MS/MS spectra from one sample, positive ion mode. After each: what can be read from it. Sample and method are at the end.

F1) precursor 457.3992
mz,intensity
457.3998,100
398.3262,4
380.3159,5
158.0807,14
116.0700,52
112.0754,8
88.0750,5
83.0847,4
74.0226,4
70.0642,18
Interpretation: Tentative formulas, best first: C26H53N2O4+ 0.71. The first would be C26H52N2O4 as [M+H]+. If C26H53N2O4+: assigned ions: 398.3262 C23H44NO4+, 380.3159 C23H42NO3+, 158.0807 C7H12NO3+, 116.0700 C5H10NO2+, 112.0754 C6H10NO+, 88.0750 C4H10NO+, 83.0847 C6H11+, 74.0226 C2H4NO2+, 70.0642 C4H8N+. tR 18.1 min.

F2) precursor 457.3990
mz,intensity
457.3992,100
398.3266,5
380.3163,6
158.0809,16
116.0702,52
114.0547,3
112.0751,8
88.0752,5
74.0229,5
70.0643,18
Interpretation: Tentative formulas, best first: C26H53N2O4+ 0.56. The first would be C26H52N2O4 as [M+H]+. If C26H53N2O4+: peaks explained: 398.3266 C23H44NO4+, 380.3163 C23H42NO3+, 158.0809 C7H12NO3+, 116.0702 C5H10NO2+, 114.0547 C5H8NO2+, 112.0751 C6H10NO+, 88.0752 C4H10NO+, 74.0229 C2H4NO2+, 70.0643 C4H8N+. tR 18.1 min.

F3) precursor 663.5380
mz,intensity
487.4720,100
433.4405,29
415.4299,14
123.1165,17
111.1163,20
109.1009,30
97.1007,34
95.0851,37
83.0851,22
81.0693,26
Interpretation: Ion C37H75O9+, likely [M+H]+ of C37H74O9; structure open. Confidence 0.81. tR 18.1 min.
Assigned peaks: 487.4720 = C30H63O4+ (loss of C7H12O5); 123.1165 = C9H15+; 111.1163 = C8H15+; 109.1009 = C8H13+; 97.1007 = C7H13+; 95.0851 = C7H11+; 83.0851 = C6H11+; 81.0693 = C6H9+

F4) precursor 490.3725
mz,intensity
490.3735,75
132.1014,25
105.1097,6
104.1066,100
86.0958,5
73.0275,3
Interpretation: Tentatively LDGCC 16:0, CCCCCCCCCCCCCCCC(=O)OCC(O)COC(OCC[N+](C)(C)C)C(=O)[O-] or a related isomer (C26H51NO7, [M+H]+). Confidence 0.70. tR 18.2 min.
Assigned peaks: 490.3735 = C26H52NO7+ precursor; 132.1014 = C6H14NO2+; 104.1066 = C5H14NO+; 86.0958 = C5H12N+
Chance of each structure for C26H51NO7 [M+H]+: LDGCC 16:0, CCCCCCCCCCCCCCCC(=O)OCC(O)COC(OCC[N+](C)(C)C)C(=O)[O-]: 0.70; none of these: 0.30

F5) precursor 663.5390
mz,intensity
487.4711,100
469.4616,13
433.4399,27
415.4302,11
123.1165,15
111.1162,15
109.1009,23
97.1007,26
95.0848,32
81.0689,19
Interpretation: Ion C37H75O9+, likely [M+H]+ of C37H74O9; structure open. Confidence 0.81. tR 18.2 min.
Assigned peaks: 487.4711 = C30H63O4+ (loss of C7H12O5); 469.4616 = C30H61O3+ (loss of C7H14O6); 123.1165 = C9H15+; 111.1162 = C8H15+; 109.1009 = C8H13+; 97.1007 = C7H13+; 95.0848 = C7H11+; 81.0689 = C6H9+

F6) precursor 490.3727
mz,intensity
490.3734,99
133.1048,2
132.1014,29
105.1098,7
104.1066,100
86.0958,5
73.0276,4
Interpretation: Tentatively LDGCC 16:0, CCCCCCCCCCCCCCCC(=O)OCC(O)COC(OCC[N+](C)(C)C)C(=O)[O-] or a related isomer (C26H51NO7, [M+H]+). Confidence 0.70. tR 18.2 min.
Assigned peaks: 490.3734 = C26H52NO7+ precursor; 132.1014 = C6H14NO2+; 104.1066 = C5H14NO+; 86.0958 = C5H12N+
Chance of each structure for C26H51NO7 [M+H]+: LDGCC 16:0, CCCCCCCCCCCCCCCC(=O)OCC(O)COC(OCC[N+](C)(C)C)C(=O)[O-]: 0.70; none of these: 0.30

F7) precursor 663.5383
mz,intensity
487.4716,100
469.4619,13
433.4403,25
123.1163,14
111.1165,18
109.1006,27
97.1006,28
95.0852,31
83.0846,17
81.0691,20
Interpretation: Ion C37H75O9+, likely [M+H]+ of C37H74O9; structure open. Confidence 0.81. tR 18.2 min.
Assigned peaks: 487.4716 = C30H63O4+ (loss of C7H12O5); 469.4619 = C30H61O3+ (loss of C7H14O6); 123.1163 = C9H15+; 111.1165 = C8H15+; 109.1006 = C8H13+; 97.1006 = C7H13+; 95.0852 = C7H11+; 83.0846 = C6H11+; 81.0691 = C6H9+

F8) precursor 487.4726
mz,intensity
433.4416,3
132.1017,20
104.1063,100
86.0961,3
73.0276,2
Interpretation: By mass alone: 132.1017 C6H14NO2+, 104.1063 C5H14NO+. Commonly read as 104.1063 (choline), though other structures fit. tR 18.3 min.

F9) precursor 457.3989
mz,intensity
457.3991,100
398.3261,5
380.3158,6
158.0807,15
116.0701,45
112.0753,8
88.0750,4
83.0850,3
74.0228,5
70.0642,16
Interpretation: Neutral losses: C3H9N to 398.3261. Tentative formulas, best first: C26H53N2O4+ 0.57. The first would be C26H52N2O4 as [M+H]+. If C26H53N2O4+: fragment formulas: 398.3261 C23H44NO4+, 380.3158 C23H42NO3+, 158.0807 C7H12NO3+, 116.0701 C5H10NO2+, 112.0753 C6H10NO+, 88.0750 C4H10NO+, 83.0850 C6H11+, 74.0228 C2H4NO2+, 70.0642 C4H8N+. tR 18.3 min.

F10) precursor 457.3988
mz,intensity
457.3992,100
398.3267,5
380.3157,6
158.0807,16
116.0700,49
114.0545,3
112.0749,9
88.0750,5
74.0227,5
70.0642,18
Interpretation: Neutral losses: C3H9N to 398.3267. Tentative formulas, best first: C26H53N2O4+ 0.57. The first would be C26H52N2O4 as [M+H]+. If C26H53N2O4+: fragments: 398.3267 C23H44NO4+, 380.3157 C23H42NO3+, 158.0807 C7H12NO3+, 116.0700 C5H10NO2+, 114.0545 C5H8NO2+, 112.0749 C6H10NO+, 88.0750 C4H10NO+, 74.0227 C2H4NO2+, 70.0642 C4H8N+. tR 18.4 min.

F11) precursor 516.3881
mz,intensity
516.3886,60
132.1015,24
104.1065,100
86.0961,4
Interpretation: Tentatively LDGCC 18:1, CCCCCCCCC=CCCCCCCCC(=O)OCC(O)COC(OCC[N+](C)(C)C)C(=O)[O-] or a related isomer (C28H53NO7, [M+H]+). Confidence 0.63. tR 18.4 min.
Assigned peaks: 516.3886 = C28H54NO7+ precursor; 132.1015 = C6H14NO2+; 104.1065 = C5H14NO+
Chance of each structure for C28H53NO7 [M+H]+: LDGCC 18:1, CCCCCCCCC=CCCCCCCCC(=O)OCC(O)COC(OCC[N+](C)(C)C)C(=O)[O-]: 0.63; none of these: 0.37

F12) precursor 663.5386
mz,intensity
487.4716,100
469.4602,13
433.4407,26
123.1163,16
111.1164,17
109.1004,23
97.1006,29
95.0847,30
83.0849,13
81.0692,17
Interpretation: Ion C37H75O9+, likely [M+H]+ of C37H74O9; structure open. Confidence 0.81. tR 18.4 min.
Assigned peaks: 487.4716 = C30H63O4+ (loss of C7H12O5); 469.4602 = C30H61O3+ (loss of C7H14O6); 123.1163 = C9H15+; 111.1164 = C8H15+; 109.1004 = C8H13+; 97.1006 = C7H13+; 95.0847 = C7H11+; 83.0849 = C6H11+; 81.0692 = C6H9+

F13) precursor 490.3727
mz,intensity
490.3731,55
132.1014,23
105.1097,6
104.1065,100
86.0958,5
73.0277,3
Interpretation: Tentatively LDGCC 16:0, CCCCCCCCCCCCCCCC(=O)OCC(O)COC(OCC[N+](C)(C)C)C(=O)[O-] or a related isomer (C26H51NO7, [M+H]+). Confidence 0.70. tR 18.4 min.
Assigned peaks: 490.3731 = C26H52NO7+ precursor; 132.1014 = C6H14NO2+; 104.1065 = C5H14NO+; 86.0958 = C5H12N+
Chance of each structure for C26H51NO7 [M+H]+: LDGCC 16:0, CCCCCCCCCCCCCCCC(=O)OCC(O)COC(OCC[N+](C)(C)C)C(=O)[O-]: 0.70; none of these: 0.30

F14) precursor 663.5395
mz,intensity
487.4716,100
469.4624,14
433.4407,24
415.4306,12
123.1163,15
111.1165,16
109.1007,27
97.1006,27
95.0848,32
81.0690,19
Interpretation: Ion C37H75O9+, likely [M+H]+ of C37H74O9; structure open. Confidence 0.81. tR 18.4 min.
Assigned peaks: 487.4716 = C30H63O4+ (loss of C7H12O5); 469.4624 = C30H61O3+ (loss of C7H14O6); 123.1163 = C9H15+; 111.1165 = C8H15+; 109.1007 = C8H13+; 97.1006 = C7H13+; 95.0848 = C7H11+; 81.0690 = C6H9+

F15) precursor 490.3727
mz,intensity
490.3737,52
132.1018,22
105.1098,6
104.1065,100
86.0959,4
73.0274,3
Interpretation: Tentatively LDGCC 16:0, CCCCCCCCCCCCCCCC(=O)OCC(O)COC(OCC[N+](C)(C)C)C(=O)[O-] or a related isomer (C26H51NO7, [M+H]+). Confidence 0.70. tR 18.4 min.
Assigned peaks: 490.3737 = C26H52NO7+ precursor; 132.1018 = C6H14NO2+; 104.1065 = C5H14NO+
Chance of each structure for C26H51NO7 [M+H]+: LDGCC 16:0, CCCCCCCCCCCCCCCC(=O)OCC(O)COC(OCC[N+](C)(C)C)C(=O)[O-]: 0.70; none of these: 0.30

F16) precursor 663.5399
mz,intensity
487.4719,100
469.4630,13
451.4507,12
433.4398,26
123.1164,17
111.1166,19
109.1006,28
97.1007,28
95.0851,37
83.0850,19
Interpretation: Ion C37H75O9+, likely [M+H]+ of C37H74O9; structure open. Confidence 0.80. tR 18.4 min.
Assigned peaks: 487.4719 = C30H63O4+ (loss of C7H12O5); 469.4630 = C30H61O3+ (loss of C7H14O6); 451.4507 = C30H59O2+; 123.1164 = C9H15+; 111.1166 = C8H15+; 109.1006 = C8H13+; 97.1007 = C7H13+; 95.0851 = C7H11+; 83.0850 = C6H11+

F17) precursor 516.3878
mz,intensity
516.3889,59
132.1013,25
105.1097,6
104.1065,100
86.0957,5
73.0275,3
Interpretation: Tentatively LDGCC 18:1, CCCCCCCCC=CCCCCCCCC(=O)OCC(O)COC(OCC[N+](C)(C)C)C(=O)[O-] or a related isomer (C28H53NO7, [M+H]+). Confidence 0.63. tR 18.5 min.
Assigned peaks: 516.3889 = C28H54NO7+ precursor; 132.1013 = C6H14NO2+; 104.1065 = C5H14NO+; 86.0957 = C5H12N+
Chance of each structure for C28H53NO7 [M+H]+: LDGCC 18:1, CCCCCCCCC=CCCCCCCCC(=O)OCC(O)COC(OCC[N+](C)(C)C)C(=O)[O-]: 0.63; none of these: 0.37

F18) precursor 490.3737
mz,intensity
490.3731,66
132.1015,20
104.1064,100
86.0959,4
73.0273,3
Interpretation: Tentatively LDGCC 16:0, CCCCCCCCCCCCCCCC(=O)OCC(O)COC(OCC[N+](C)(C)C)C(=O)[O-] or a related isomer (C26H51NO7, [M+H]+). Confidence 0.70. tR 18.5 min.
Assigned peaks: 490.3731 = C26H52NO7+ precursor; 132.1015 = C6H14NO2+; 104.1064 = C5H14NO+
Chance of each structure for C26H51NO7 [M+H]+: LDGCC 16:0, CCCCCCCCCCCCCCCC(=O)OCC(O)COC(OCC[N+](C)(C)C)C(=O)[O-]: 0.70; none of these: 0.30

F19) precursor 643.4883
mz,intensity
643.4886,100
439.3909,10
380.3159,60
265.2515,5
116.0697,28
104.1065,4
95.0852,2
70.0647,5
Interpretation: By mass alone: 116.0697 C5H10NO2+, 104.1065 C5H14NO+, 70.0647 C4H8N+. tR 18.5 min.

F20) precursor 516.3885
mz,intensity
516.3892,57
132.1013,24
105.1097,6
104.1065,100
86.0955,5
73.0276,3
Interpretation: Tentatively LDGCC 18:1, CCCCCCCCC=CCCCCCCCC(=O)OCC(O)COC(OCC[N+](C)(C)C)C(=O)[O-] or a related isomer (C28H53NO7, [M+H]+). Confidence 0.63. tR 18.5 min.
Assigned peaks: 516.3892 = C28H54NO7+ precursor; 132.1013 = C6H14NO2+; 104.1065 = C5H14NO+; 86.0955 = C5H12N+
Chance of each structure for C28H53NO7 [M+H]+: LDGCC 18:1, CCCCCCCCC=CCCCCCCCC(=O)OCC(O)COC(OCC[N+](C)(C)C)C(=O)[O-]: 0.63; none of these: 0.37

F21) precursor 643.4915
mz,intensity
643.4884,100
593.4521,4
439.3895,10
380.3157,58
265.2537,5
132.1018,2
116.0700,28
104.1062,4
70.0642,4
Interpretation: By mass alone: 116.0700 C5H10NO2+, 104.1062 C5H14NO+, 70.0642 C4H8N+. Tentative formulas, best first: C35H67N2O8+ 0.09. tR 18.5 min.

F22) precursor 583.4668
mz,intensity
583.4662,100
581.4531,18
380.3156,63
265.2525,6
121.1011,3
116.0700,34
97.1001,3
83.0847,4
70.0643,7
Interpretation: Tentative formulas, best first: C33H63N2O6+ 0.52. If C33H63N2O6+: peaks explained: 380.3156 C23H42NO3+, 265.2525 C18H33O+, 121.1011 C9H13+, 116.0700 C5H10NO2+, 97.1001 C7H13+, 83.0847 C6H11+, 70.0643 C4H8N+. tR 18.7 min.

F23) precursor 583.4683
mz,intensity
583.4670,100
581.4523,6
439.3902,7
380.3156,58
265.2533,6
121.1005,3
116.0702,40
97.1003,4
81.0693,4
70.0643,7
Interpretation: By mass alone: 116.0702 C5H10NO2+, 97.1003 C7H13+, 81.0693 C6H9+, 70.0643 C4H8N+. Tentative formulas, best first: C33H63N2O6+ 0.41. tR 18.8 min.

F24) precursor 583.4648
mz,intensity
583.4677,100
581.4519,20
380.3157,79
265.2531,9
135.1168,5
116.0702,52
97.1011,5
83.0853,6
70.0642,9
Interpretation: By mass alone: 135.1168 C10H15+, 116.0702 C5H10NO2+, 97.1011 C7H13+, 83.0853 C6H11+, 70.0642 C4H8N+. Tentative formulas, best first: C33H63N2O6+ 0.10. tR 18.9 min.

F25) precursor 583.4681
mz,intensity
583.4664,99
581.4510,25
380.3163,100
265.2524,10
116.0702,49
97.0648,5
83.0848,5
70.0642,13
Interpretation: By mass alone: 116.0702 C5H10NO2+, 70.0642 C4H8N+. Tentative formulas, best first: C33H63N2O6+ 0.44. tR 18.9 min.

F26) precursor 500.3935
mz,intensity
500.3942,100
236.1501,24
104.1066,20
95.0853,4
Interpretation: The ion is C28H54NO6+. This ion alone may not settle the call. tR 19.0 min.

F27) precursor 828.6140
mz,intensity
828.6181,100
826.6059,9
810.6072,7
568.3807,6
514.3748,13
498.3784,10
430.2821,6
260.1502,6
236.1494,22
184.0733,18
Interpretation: Unknown. tR 19.0 min.

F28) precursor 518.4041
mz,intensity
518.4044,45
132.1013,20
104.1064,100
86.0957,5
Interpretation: Tentatively LDGCC 18:0, CCCCCCCCCCCCCCCCCC(=O)OCC(O)COC(OCC[N+](C)(C)C)C(=O)[O-] or a related isomer (C28H55NO7, [M+H]+). Confidence 0.61. tR 19.0 min.
Assigned peaks: 518.4044 = C28H56NO7+ precursor; 132.1013 = C6H14NO2+; 104.1064 = C5H14NO+; 86.0957 = C5H12N+
Chance of each structure for C28H55NO7 [M+H]+: LDGCC 18:0, CCCCCCCCCCCCCCCCCC(=O)OCC(O)COC(OCC[N+](C)(C)C)C(=O)[O-]: 0.61; none of these: 0.39

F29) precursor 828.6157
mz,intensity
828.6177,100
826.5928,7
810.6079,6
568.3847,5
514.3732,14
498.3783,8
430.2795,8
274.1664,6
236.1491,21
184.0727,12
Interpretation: Unassigned. tR 19.1 min.

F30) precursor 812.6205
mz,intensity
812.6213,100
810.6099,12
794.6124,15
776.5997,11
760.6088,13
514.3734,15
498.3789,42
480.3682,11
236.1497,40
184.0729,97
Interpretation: Neutral losses: 2 H2O to 776.5997. tR 19.1 min.

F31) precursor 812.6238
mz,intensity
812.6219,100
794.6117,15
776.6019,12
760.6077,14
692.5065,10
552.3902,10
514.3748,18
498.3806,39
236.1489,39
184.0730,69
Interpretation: Neutral losses: H2O to 794.6117, 2 H2O to 776.6019. tR 19.1 min.

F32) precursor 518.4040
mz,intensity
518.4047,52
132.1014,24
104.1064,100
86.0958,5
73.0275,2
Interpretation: Tentatively LDGCC 18:0, CCCCCCCCCCCCCCCCCC(=O)OCC(O)COC(OCC[N+](C)(C)C)C(=O)[O-] or a related isomer (C28H55NO7, [M+H]+). Confidence 0.61. tR 19.3 min.
Assigned peaks: 518.4047 = C28H56NO7+ precursor; 132.1014 = C6H14NO2+; 104.1064 = C5H14NO+; 86.0958 = C5H12N+
Chance of each structure for C28H55NO7 [M+H]+: LDGCC 18:0, CCCCCCCCCCCCCCCCCC(=O)OCC(O)COC(OCC[N+](C)(C)C)C(=O)[O-]: 0.61; none of these: 0.39

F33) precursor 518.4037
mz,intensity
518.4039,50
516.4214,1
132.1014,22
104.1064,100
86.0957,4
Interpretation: Tentatively LDGCC 18:0, CCCCCCCCCCCCCCCCCC(=O)OCC(O)COC(OCC[N+](C)(C)C)C(=O)[O-] or a related isomer (C28H55NO7, [M+H]+). Confidence 0.61. tR 19.3 min.
Assigned peaks: 518.4039 = C28H56NO7+ precursor; 132.1014 = C6H14NO2+; 104.1064 = C5H14NO+
Chance of each structure for C28H55NO7 [M+H]+: LDGCC 18:0, CCCCCCCCCCCCCCCCCC(=O)OCC(O)COC(OCC[N+](C)(C)C)C(=O)[O-]: 0.61; none of these: 0.39

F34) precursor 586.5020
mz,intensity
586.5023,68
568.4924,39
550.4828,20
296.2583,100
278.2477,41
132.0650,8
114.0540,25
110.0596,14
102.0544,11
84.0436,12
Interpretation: A weak lead: Cer 34:1;O5, C34H67NO6, [M+H]+. Confidence 0.80. tR 19.3 min.
Assigned peaks: 586.5023 = C34H68NO6+ precursor; 568.4924 = C34H66NO5+ (loss of H2O); 550.4828 = C34H64NO4+ (loss of 2 H2O); 296.2583 = C18H34NO2+; 278.2477 = C18H32NO+; 132.0650 = C5H10NO3+; 114.0540 = C5H8NO2+; 110.0596 = C6H8NO+; 102.0544 = C4H8NO2+; 84.0436 = C4H6NO+

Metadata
Species: Dichothrix
MS platform: impact II
Preparation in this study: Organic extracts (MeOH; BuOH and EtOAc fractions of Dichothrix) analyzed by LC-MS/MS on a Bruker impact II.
Extract: butanol
Dataset: Sea Urchin Feeding studies
Tags: cyanobacteria, algae, sea urchin, molassamide, dictyol B
